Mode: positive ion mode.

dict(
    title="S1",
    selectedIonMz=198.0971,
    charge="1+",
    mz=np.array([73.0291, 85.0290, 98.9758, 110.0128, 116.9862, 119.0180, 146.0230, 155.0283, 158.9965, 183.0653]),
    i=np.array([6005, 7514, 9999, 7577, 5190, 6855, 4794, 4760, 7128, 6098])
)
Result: Tentative composition C6H16NO6+. Another ion of the same compound would help confirm this. Some main peaks are unassigned, so the spectrum may be mixed. Retention time: 69 s.

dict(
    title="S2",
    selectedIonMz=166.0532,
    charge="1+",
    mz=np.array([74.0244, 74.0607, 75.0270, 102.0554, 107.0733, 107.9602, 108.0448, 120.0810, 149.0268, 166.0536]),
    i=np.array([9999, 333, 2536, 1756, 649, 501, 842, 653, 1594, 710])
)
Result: Likely Methionine sulfoxide, C[S+]([O-])CCC(N)C(=O)O (C5H11NO3S, [M+H]+). Class: Carboxylic acids and derivatives. Retention time: 70 s.
Assigned peaks: m/z 166.0536 C5H12NO3S+ precursor | m/z 149.0268 C5H9O3S+ | m/z 102.0554 C4H8NO2+ (*CCC(N)C(=O)O) | m/z 74.0244 C2H4NO2+
Ranked candidates for C5H11NO3S [M+H]+: Methionine sulfoxide, C[S+]([O-])CCC(N)C(=O)O, p=0.83 | not listed, p=0.17

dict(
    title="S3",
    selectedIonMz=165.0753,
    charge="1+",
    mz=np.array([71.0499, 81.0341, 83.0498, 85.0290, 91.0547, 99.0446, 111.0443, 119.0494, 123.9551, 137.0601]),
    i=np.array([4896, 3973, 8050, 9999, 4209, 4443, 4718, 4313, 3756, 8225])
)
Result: Neutral losses: 3 H2O to 111.0443. Small ions: 99.0446 C5H7O2+, 91.0547 C7H7+. No confident formula. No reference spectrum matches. Retention time: 71 s.

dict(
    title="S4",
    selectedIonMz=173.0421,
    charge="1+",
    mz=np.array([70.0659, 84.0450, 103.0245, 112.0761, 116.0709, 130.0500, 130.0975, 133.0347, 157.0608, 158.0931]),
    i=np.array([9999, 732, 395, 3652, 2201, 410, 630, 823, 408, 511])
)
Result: No confident formula. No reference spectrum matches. Retention time: 71 s.

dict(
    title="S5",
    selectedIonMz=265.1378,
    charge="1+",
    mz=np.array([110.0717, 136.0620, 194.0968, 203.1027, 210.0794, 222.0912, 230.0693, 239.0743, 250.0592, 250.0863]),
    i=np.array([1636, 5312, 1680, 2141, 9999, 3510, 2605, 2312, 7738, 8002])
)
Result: Tentative composition C7H13N12+. This scan alone may not settle the call. Some main peaks are unassigned, so the spectrum may be mixed. Retention time: 72 s.

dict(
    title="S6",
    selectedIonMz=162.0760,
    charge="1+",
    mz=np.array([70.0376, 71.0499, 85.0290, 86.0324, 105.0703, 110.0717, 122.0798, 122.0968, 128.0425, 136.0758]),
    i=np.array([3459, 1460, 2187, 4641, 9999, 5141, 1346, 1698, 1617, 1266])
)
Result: Tentative composition C6H12NO4+. Some main peaks are unassigned, so the spectrum may be mixed. Retention time: 73 s.

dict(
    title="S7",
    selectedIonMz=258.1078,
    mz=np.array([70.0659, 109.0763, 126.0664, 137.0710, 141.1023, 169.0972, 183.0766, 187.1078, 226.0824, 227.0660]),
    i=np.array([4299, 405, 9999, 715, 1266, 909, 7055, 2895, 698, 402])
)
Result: Neutral losses: C2H5NO2 to 183.0766, C5H8O4 to 126.0664. Small ions: 169.0972 C8H13N2O2+, 141.1023 C7H13N2O+, 137.0710 C7H9N2O+, 126.0664 C5H8N3O+. No confident formula. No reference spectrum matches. Retention time: 74 s.

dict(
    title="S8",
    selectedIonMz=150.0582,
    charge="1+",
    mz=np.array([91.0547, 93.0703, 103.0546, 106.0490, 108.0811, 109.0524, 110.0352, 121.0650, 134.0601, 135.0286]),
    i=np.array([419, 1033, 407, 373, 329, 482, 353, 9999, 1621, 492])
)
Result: Tentative composition C5H12NO2S+. This scan alone may not settle the call. Some main peaks are unassigned, so the spectrum may be mixed. Retention time: 76 s.

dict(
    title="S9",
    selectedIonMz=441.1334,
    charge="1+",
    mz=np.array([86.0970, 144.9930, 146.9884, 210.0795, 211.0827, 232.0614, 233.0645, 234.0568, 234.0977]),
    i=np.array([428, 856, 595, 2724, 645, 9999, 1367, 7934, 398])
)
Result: Tentative composition C14H30N2NaO8S2+. Class: Oxazinanes. Retention time: 77 s.
Assigned peaks: m/z 210.0795 C7H16NO4S+ | m/z 144.9930 C3H6NaO3S+ | m/z 86.0970 C5H12N+

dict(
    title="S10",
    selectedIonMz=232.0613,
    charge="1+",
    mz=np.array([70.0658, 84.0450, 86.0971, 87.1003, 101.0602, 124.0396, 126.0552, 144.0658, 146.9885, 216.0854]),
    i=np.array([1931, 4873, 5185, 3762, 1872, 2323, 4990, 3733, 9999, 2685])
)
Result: Tentatively 3[N-Morpholino]propane sulfonic acid, O=S(=O)(O)CCCN1CCOCC1 or a related isomer (C7H15NO4S, [M+Na]+). Another ion of the same compound would help confirm this. Retention time: 77 s.
Assigned peaks: m/z 144.0658 C6H10NO3+ | m/z 126.0552 C6H8NO2+ | m/z 124.0396 C6H6NO2+ | m/z 101.0602 C5H9O2+ | m/z 86.0971 C5H12N+ | m/z 84.0450 C4H6NO+ | m/z 70.0658 C4H8N+

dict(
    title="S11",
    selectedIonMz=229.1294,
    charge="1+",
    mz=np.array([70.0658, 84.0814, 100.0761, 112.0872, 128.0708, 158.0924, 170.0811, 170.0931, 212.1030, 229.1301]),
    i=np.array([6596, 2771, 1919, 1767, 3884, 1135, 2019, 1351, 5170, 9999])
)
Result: Ion C9H17N4O3+, likely [M+H]+ of C9H16N4O3; structure open. Class: Carboxylic acids and derivatives. Retention time: 79 s.
Assigned peaks: m/z 229.1301 C9H17N4O3+ precursor | m/z 212.1030 C9H14N3O3+ | m/z 170.0931 C7H12N3O2+ | m/z 170.0811 C8H12NO3+ | m/z 158.0924 C6H12N3O2+ | m/z 128.0708 C6H10NO2+ | m/z 112.0872 C5H10N3+ | m/z 100.0761 C5H10NO+ | m/z 84.0814 C5H10N+ | m/z 70.0658 C4H8N+

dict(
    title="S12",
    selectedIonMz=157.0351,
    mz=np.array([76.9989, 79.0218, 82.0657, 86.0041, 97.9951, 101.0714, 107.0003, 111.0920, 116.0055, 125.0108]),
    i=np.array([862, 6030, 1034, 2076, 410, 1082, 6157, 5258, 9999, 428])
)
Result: Ion formula C4H13O2S2+; adduct and structure open. This scan alone may not settle the call. Some main peaks are unassigned, so the spectrum may be mixed. Retention time: 82 s.

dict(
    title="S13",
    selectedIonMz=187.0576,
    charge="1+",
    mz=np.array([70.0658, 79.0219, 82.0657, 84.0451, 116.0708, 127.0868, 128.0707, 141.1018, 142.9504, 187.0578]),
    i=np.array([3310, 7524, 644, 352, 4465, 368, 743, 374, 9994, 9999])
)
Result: No confident formula. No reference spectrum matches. Retention time: 82 s.

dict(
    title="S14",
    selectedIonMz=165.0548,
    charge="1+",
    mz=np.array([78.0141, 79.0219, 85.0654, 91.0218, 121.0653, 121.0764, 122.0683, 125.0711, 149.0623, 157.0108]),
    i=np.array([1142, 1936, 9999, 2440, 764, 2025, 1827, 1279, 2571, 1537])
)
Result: Tentative composition C9H9O3+. Some main peaks are unassigned, so the spectrum may be mixed. Retention time: 83 s.

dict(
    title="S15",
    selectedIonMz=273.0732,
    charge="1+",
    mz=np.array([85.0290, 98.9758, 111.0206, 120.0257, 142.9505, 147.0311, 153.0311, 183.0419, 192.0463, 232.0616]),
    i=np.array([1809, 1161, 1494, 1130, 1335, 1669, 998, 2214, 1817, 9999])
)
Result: Neutral losses: C6H10O5 to 111.0206. Small ions: 85.0290 C4H5O2+. No confident formula. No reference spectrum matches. Retention time: 86 s.

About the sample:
Organism listed for the study: Streptomyces
Mass spectrometer: Q Exactive
Genotype: wild type
Extract: methanol
Project: Comparative genomics metabolomics analysis of Streptomyces species
Tags: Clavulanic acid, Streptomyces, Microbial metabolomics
